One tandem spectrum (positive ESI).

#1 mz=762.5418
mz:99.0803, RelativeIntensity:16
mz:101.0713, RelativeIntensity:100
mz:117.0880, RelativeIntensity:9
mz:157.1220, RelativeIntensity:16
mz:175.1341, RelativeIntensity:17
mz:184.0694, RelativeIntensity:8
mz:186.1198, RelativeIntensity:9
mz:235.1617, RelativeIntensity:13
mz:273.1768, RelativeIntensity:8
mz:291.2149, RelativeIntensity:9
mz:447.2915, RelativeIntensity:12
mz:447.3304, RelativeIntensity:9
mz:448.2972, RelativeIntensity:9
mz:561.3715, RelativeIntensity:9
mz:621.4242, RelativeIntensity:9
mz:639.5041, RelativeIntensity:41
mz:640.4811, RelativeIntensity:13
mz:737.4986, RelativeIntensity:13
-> Best ion formula, uncertain: C44H77NO7P+. Retention time: 11.7 min.

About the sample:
Species: Mus musculus
Instrument: maXis
Preparation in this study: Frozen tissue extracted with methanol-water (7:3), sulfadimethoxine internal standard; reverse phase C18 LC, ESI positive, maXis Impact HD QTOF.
Extract: methanol-water (7:3)
Material: colon
Method: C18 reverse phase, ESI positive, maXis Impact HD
Health: healthy
Treatment: vehicle gavage
Background: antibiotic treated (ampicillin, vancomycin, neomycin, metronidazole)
Study: Antibiotic Mice All Tissue
